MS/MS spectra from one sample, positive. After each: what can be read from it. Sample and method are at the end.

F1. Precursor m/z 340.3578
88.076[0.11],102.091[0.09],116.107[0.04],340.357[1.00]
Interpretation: [M+H]+ of C22H45NO; a weak lead is Docosanamide, CCCCCCCCCCCCCCCCCCCCCC(N)=O or something close to it. Observed at 1116 s.
Peaks: 340.357 C22H46NO+ precursor | 116.107 C6H14NO+ | 102.091 C5H12NO+ | 88.076 C4H10NO+
Structure candidates for C22H45NO [M+H]+, most likely first: Docosanamide, CCCCCCCCCCCCCCCCCCCCCC(N)=O, p=0.69 | amylamine-C17:0, CCCCCCCCCCCCCCCCC(=O)NCCCCC, p=0.03 | other, p=0.28

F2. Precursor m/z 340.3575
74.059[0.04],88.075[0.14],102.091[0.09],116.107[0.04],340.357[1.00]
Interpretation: [M+H]+ of C22H45NO; a weak lead is Docosanamide, CCCCCCCCCCCCCCCCCCCCCC(N)=O or something close to it. Likely class: Fatty Acyls. Observed at 1118 s.
Peaks: 340.357 C22H46NO+ precursor | 116.107 C6H14NO+ | 102.091 C5H12NO+ | 88.075 C4H10NO+ | 74.059 C3H8NO+
Structure candidates for C22H45NO [M+H]+, most likely first: Docosanamide, CCCCCCCCCCCCCCCCCCCCCC(N)=O, p=0.69 | amylamine-C17:0, CCCCCCCCCCCCCCCCC(=O)NCCCCC, p=0.03 | other, p=0.28

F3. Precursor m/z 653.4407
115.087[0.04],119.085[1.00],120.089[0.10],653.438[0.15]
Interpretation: Best ion formula, uncertain: C40H61O7+. This ion alone may not settle the call. Observed at 1139 s.
Peaks: 653.438 C40H61O7+ precursor | 119.085 C9H11+

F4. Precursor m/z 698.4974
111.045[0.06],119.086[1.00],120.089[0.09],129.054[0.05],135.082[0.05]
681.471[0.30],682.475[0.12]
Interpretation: Ion C42H68NO7+, likely [M+NH4]+ of C42H64O7; structure open. Observed at 1188 s.
Peaks: 681.471 C42H65O7+ loss of NH3 | 129.054 C6H9O3+ | 119.086 C9H11+ | 111.045 C6H7O2+
Structure candidates for C42H64O7 [M+NH4]+, most likely first: CCCCCCCCCCCCCCCCCC(=O)OCC(O)C1OC(c2ccc(C)c(C)c2)OC2COC(c3ccc(C)c(C)c3)OC21, p=0.33 | other, p=0.67

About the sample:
Organism: Burkholderia
Mass spectrometer: impact
Preparation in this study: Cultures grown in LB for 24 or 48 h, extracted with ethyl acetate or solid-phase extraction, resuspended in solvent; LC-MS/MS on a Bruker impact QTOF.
Extract: solid-phase extraction
Strain: Burkholderia cenocepacia K56-2
Time: 48 h
Medium: LB
Data set: Burkholderia trimethoprim LB
